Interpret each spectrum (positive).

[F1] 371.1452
110.060 [57] C6H8NO+, 122.060 [26], 138.055 [94] C7H8NO2+, 150.055 [22], 152.071 [94] C8H10NO2+, 168.066 [257] C8H10NO3+, 180.066 [999] C9H10NO3+, 186.076 [68] C8H12NO4+, 198.076 [907] C9H12NO4+, 244.096 [27], 271.108 [39], 272.091 [28], 290.102 [32], 299.103 [26], 317.114 [22], 335.123 [130] C16H19N2O6+ loss of 2 H2O, 353.135 [26], 371.148 [22] precursor
Which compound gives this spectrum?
C16H23N2O8+; most likely C16H22N2O8 as [M+H]+. No structure assigned. Confidence 0.87. Observed at 31 s.

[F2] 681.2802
138.055 [105] C7H8NO2+, 163.040 [50] C9H7O3+, 204.066 [82] C11H10NO3+, 239.094 [42], 243.111 [152], 259.108 [195] C14H15N2O3+, 265.097 [37], 283.107 [78] C16H15N2O3+, 285.123 [371] C16H17N2O3+, 287.102 [155] C15H15N2O4+, 301.118 [170] C16H17N2O4+, 303.134 [853] C16H19N2O4+, 311.102 [999] C17H15N2O4+, 313.119 [130] C17H17N2O4+, 319.129 [107] C16H19N2O5+, 325.118 [90] C18H17N2O4+, 329.114 [90] C17H17N2O5+, 343.129 [346] C18H19N2O5+, 571.220 [111] C31H31N4O7+, 595.220 [182], 613.229 [570] C33H33N4O8+ loss of CH8O3, 627.250 [79]
What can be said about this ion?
Best ion formula, uncertain: C34H41N4O11+. Confidence 0.59. Observed at 167 s.

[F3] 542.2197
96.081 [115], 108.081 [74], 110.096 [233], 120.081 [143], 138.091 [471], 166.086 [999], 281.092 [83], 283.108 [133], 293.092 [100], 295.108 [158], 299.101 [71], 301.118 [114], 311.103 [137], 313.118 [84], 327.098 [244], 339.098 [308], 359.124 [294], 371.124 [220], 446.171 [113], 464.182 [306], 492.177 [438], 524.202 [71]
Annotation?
Small ions: 138.091 C8H12NO+, 120.081 C8H10N+, 110.096 C7H12N+, 108.081 C7H10N+, 96.081 C6H10N+. Formula: undetermined. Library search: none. Observed at 162 s.

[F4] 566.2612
133.065 [115] C9H9O+, 145.028 [22], 147.117 [20], 163.039 [999] C9H7O3+, 181.049 [36], 189.127 [149] C13H17O+, 191.143 [142] C13H19O+, 207.138 [78] C13H19O2+, 225.149 [28], 307.081 [27], 325.092 [63] C15H17O8+
Identity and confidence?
Tentatively CC(=O)C=CC1=C(C)C(O)C(OC2OC(COC(=O)C=Cc3ccc(O)c(O)c3)C(O)C(O)C2O)CC1(C)C or a related isomer (C28H36O11, [M+NH4]+). Confidence 0.51. Observed at 181 s.
Candidates for C28H36O11 [M+NH4]+, with the chance of each: 0.27 CC(=O)C=CC1=C(C)C(O)C(OC2OC(COC(=O)C=Cc3ccc(O)c(O)c3)C(O)C(O)C2O)CC1(C)C; 0.25 CC1=CC(=O)CC(C)(C)C1(O)C=CC(C)OC1OC(COC(=O)C=Cc2ccc(O)c(O)c2)C(O)C(O)C1O; 0.48 none of these

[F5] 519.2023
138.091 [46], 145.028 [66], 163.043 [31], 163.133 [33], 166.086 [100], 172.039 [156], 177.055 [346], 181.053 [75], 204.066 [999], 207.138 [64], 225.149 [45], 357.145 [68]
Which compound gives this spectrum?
Formula: undetermined. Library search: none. Observed at 132 s.

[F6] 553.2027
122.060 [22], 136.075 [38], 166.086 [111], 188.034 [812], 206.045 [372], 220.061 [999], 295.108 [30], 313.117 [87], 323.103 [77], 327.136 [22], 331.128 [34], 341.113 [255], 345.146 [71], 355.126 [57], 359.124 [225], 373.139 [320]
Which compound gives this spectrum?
Mass differences fit C6H12O6 to 373.139. Formula candidates: C25H33N2O12+ 0.21. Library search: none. Observed at 148 s.

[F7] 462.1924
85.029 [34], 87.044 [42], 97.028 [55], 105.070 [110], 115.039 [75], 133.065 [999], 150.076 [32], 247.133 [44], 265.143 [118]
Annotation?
Small ions: 115.039 C5H7O3+, 105.070 C8H9+, 97.028 C5H5O2+. Formula candidates: C27H28NO6+ 0.49. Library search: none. Observed at 93 s.

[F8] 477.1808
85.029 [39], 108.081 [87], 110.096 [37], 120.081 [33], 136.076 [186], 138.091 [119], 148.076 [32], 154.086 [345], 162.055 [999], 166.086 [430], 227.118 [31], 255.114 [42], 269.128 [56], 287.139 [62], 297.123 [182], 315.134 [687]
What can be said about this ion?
Small ions: 154.086 C8H12NO2+, 138.091 C8H12NO+, 136.076 C8H10NO+, 108.081 C7H10N+. Formula candidates: C30H25N2O4+ 0.49. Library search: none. Observed at 140 s.

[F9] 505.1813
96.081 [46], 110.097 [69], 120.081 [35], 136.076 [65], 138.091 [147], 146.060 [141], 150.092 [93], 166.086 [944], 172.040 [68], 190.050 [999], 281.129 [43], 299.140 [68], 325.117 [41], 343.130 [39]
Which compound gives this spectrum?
Small ions: 150.092 C9H12NO+, 138.091 C8H12NO+, 136.076 C8H10NO+, 110.097 C7H12N+. Formula candidates: C24H29N2O10+ 0.19. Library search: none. Observed at 123 s.

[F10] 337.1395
120.044 [21], 122.060 [76] C7H8NO+, 136.076 [999] C8H10NO+, 138.055 [61] C7H8NO2+, 148.039 [70] C8H6NO2+, 166.050 [70] C8H8NO3+, 180.066 [115] C9H10NO3+, 198.076 [83] C9H12NO4+, 227.119 [21], 255.113 [491] C15H15N2O2+ loss of CH6O4, 279.090 [24], 283.108 [144] C16H15N2O3+ loss of 3 H2O, 301.118 [569] C16H17N2O4+ loss of 2 H2O, 302.102 [48] C16H16NO5+ loss of H2O + NH3
Identity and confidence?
The ion is C16H21N2O6+. A better scan would help confirm this. Confidence 0.95. Observed at 121 s.

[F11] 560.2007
347.101 [41] C18H16N2NaO4+, 375.096 [107] C19H16N2NaO5+, 484.182 [75], 500.178 [48] C26H27N3NaO6+ loss of C2H4O2, 528.174 [999] C27H27N3NaO7+ loss of CH4O, 560.198 [110] precursor
Identity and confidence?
C28H31N3NaO8+; most likely C28H31N3O8 as [M+Na]+. No structure assigned. This ion alone may not settle the call. Confidence 0.77. Observed at 189 s.

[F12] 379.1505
138.055 [999] C7H8NO2+, 146.060 [239] C9H8NO+, 174.055 [59] C10H8NO2+, 192.065 [27], 206.081 [395] C11H12NO3+, 270.075 [41], 287.103 [168] C15H15N2O4+ loss of C3H8O3
Identity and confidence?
Best ion formula, uncertain: C18H23N2O7+. Confidence 0.58. Observed at 125 s.

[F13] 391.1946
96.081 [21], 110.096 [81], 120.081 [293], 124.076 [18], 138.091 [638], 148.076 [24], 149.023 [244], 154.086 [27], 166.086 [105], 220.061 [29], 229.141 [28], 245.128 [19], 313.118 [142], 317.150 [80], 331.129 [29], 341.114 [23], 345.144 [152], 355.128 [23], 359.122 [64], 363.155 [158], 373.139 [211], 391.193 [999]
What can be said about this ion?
Small ions: 138.091 C8H12NO+, 120.081 C8H10N+, 110.096 C7H12N+. Formula: undetermined. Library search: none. Observed at 146 s.

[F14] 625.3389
95.049 [62] C6H7O+, 98.042 [35], 135.080 [59] C9H11O+, 145.029 [69] C9H5O2+, 159.117 [82] C12H15+, 160.120 [69], 167.919 [37], 175.112 [143] C12H15O+, 176.116 [42], 177.055 [999] C10H9O3+, 178.058 [455], 199.111 [40], 224.136 [35], 598.227 [57], 625.336 [67] precursor
What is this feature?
Best ion formula, uncertain: C36H49O9+. This ion alone may not settle the call. Confidence 0.61. Observed at 174 s.

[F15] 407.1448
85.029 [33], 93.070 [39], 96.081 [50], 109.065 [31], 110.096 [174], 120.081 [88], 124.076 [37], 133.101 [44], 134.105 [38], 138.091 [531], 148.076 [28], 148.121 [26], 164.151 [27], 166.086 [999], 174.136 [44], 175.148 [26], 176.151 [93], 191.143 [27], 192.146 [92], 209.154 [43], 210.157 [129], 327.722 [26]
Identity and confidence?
Formula candidates: C19H23N2O8+ 0.60. The first would be C19H22N2O8 as [M+H]+. Under C19H23N2O8+: fragments: 166.086 C9H12NO2+, 138.091 C8H12NO+, 133.101 C10H13+, 120.081 C8H10N+, 110.096 C7H12N+, 96.081 C6H10N+. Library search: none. Observed at 126 s.

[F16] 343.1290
91.054 [21], 108.081 [46] C7H10N+, 138.091 [72] C8H12NO+, 148.039 [116] C8H6NO2+, 166.050 [54] C8H8NO3+, 166.086 [146] C9H12NO2+, 172.040 [90] C10H6NO2+, 190.050 [999] C10H8NO3+, 237.123 [25], 255.113 [47] C15H15N2O2+ loss of C3H4O3, 273.122 [23], 283.108 [54] C16H15N2O3+ loss of C2H4O2, 301.118 [131] C16H17N2O4+ loss of C2H2O, 343.127 [71] precursor
Identity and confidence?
Best ion formula, uncertain: C18H19N2O5+. Confidence 0.69. Observed at 142 s.

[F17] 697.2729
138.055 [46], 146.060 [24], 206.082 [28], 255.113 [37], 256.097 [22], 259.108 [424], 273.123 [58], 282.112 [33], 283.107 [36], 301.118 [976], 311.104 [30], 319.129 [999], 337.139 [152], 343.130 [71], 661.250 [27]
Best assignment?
Formula candidates: C37H42N2NaO10+ 0.21. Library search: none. Observed at 144 s.

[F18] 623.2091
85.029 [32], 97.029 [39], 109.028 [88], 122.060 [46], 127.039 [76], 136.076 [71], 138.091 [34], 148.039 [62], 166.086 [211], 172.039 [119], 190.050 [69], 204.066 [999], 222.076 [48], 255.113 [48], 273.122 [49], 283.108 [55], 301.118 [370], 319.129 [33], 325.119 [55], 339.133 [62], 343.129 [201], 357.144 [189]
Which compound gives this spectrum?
Formula candidates: C28H35N2O14+ 0.53. Under C28H35N2O14+: fragment formulas: 357.144 C19H21N2O5+, 343.129 C18H19N2O5+, 339.133 C19H19N2O4+, 325.119 C18H17N2O4+, 301.118 C16H17N2O4+, 283.108 C16H15N2O3+, 273.122 C15H17N2O3+, 255.113 C15H15N2O2+, 222.076 C11H12NO4+, 204.066 C11H10NO3+, 190.050 C10H8NO3+, 172.039 C10H6NO2+, 166.086 C9H12NO2+, 148.039 C8H6NO2+, 136.076 C8H10NO+, 127.039 C6H7O3+, 122.060 C7H8NO+, 109.028 C6H5O2+. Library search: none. Observed at 151 s.

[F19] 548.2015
347.102 [218] C20H15N2O4+, 379.127 [101] C19H20N2NaO5+, 380.134 [429] C18H22NO8+, 516.176 [999] C26H27N3NaO7+ loss of CH4O, 548.201 [183] precursor
Annotation?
C27H31N3NaO8+; most likely C27H31N3O8 as [M+Na]+. No structure assigned. Likely class: Tetrapyrroles and derivatives. This ion alone may not settle the call. Confidence 0.80. Observed at 168 s.

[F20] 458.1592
122.060 [341] C7H8NO+, 132.012 [76] C4H6NO2S+, 136.076 [706] C8H10NO+, 138.055 [279] C7H8NO2+, 140.017 [271] C6H6NOS+, 142.032 [69] C6H8NOS+, 146.027 [203] C5H8NO2S+, 164.071 [802] C9H10NO2+, 182.081 [645] C9H12NO3+, 195.059 [547] C9H11N2OS+, 229.065 [337], 241.064 [982], 255.113 [180] C15H15N2O2+, 256.097 [146], 259.075 [999], 301.119 [644] C16H17N2O4+, 302.102 [686], 319.128 [246] C16H19N2O5+, 320.113 [156], 333.091 [91] C16H17N2O4S+, 440.149 [211] C19H26N3O7S+ loss of H2O, 458.156 [167] precursor
Which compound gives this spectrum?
C19H28N3O8S+; most likely C19H27N3O8S as [M+H]+. No structure assigned. Confidence 0.81. Observed at 32 s.

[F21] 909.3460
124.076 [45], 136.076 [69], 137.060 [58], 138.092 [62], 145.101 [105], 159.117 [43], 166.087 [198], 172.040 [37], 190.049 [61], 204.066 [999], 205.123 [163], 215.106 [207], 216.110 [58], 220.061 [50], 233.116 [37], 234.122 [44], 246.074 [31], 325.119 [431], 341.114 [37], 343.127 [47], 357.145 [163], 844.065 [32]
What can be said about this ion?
Small ions: 166.087 C9H12NO2+, 145.101 C11H13+, 138.092 C8H12NO+, 136.076 C8H10NO+. Formula: undetermined. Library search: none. Observed at 185 s.

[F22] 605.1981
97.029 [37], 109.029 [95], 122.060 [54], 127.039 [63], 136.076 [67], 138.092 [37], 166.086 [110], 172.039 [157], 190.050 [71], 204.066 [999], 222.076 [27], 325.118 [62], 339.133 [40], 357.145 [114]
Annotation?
Small ions: 136.076 C8H10NO+, 127.039 C6H7O3+, 122.060 C7H8NO+, 109.029 C6H5O2+. Formula candidates: C28H33N2O13+ 0.43. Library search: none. Observed at 151 s.

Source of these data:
Organism or sample type: Cucumis melo
Mass spectrometer: Q Exactive
Study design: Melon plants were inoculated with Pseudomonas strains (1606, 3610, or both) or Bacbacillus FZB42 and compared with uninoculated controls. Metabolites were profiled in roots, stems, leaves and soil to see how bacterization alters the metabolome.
Material: leaf 5
Treatment: Pseudomonas 1606
Study: bacterized plants
Accession: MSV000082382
